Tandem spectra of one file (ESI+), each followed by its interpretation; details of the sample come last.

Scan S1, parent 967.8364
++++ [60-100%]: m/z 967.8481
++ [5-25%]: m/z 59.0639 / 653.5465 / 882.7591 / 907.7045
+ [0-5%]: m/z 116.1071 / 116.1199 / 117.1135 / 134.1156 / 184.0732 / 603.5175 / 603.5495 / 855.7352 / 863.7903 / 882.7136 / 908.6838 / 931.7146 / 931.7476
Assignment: Ion formula C61H111N2O6+; adduct and structure open. Another ion of the same compound would help confirm this. tR 636 s.

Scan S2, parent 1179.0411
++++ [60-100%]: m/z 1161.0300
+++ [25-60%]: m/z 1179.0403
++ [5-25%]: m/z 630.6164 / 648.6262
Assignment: C72H140NO10+; most likely C72H139NO10 as [M+H]+. No structure assigned. tR 652 s.
Chance of each structure for C72H139NO10 [M+H]+: CCCCCCCCCCCCCC=CC(O)C(COC1OC(CO)C(O)C(O)C1OC(=O)CCCCCCCCCCCCCCCCCCCCCCC)NC(=O)C(O)CCCCCCCCCCCCCCCCCCCCCC, p=0.25; none of these, p=0.75
Assigned peaks: 1161.0300 = C72H138NO9+; 1179.0403 = precursor

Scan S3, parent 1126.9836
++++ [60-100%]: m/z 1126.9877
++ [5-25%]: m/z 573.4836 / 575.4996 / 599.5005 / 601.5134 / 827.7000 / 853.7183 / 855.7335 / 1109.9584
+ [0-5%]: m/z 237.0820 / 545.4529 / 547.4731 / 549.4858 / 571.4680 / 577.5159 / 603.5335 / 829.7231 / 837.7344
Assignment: Best ion formula, uncertain: C71H132NO8+. tR 661 s.

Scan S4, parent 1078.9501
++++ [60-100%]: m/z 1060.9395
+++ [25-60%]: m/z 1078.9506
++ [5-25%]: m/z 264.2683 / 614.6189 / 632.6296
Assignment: C66H128NO9+; most likely C66H127NO9 as [M+H]+. No structure assigned. tR 621 s.

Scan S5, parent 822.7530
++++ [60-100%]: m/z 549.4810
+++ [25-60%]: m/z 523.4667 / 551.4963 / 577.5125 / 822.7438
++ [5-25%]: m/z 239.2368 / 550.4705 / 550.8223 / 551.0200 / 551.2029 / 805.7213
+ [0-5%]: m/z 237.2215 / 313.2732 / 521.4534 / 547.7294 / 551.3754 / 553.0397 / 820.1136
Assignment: Best ion formula, uncertain: C51H100NO6+. This spectrum alone may not be enough to confirm it. Much of the strong signal is not assigned to this ion. tR 619 s.

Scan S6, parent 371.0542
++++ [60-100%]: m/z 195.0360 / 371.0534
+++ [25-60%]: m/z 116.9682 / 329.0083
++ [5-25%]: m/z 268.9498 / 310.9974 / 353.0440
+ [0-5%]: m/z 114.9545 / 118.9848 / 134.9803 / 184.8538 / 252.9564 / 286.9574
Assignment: Likely metal adduct ion. tR 619 s.

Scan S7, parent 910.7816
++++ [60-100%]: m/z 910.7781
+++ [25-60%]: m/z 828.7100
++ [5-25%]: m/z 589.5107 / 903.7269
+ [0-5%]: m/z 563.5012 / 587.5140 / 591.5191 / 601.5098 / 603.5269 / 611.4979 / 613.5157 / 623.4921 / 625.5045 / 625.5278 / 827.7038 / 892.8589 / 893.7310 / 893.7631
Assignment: No confident formula. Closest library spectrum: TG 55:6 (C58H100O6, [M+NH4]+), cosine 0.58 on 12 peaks; too weak to name it. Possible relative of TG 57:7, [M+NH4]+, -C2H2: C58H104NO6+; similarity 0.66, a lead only. tR 620 s.

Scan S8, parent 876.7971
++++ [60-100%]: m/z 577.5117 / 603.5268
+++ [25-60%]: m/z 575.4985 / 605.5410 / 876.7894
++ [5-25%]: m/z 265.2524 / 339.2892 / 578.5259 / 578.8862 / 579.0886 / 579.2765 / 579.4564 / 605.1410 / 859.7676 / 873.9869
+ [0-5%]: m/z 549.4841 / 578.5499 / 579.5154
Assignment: Best ion formula, uncertain: C55H106NO6+. This spectrum alone may not be enough to confirm it. tR 638 s.

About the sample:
Species: Mus musculus
Study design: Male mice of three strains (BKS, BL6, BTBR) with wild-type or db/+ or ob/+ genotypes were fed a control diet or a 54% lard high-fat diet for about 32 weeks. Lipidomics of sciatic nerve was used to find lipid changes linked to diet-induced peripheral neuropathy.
Run details: genotype: db/+ heterozygote; strain: BL6 (C57BL/6J); method: QTOF positive mode; time: 36 weeks of age; treatment: control diet; material: sciatic nerve
Study: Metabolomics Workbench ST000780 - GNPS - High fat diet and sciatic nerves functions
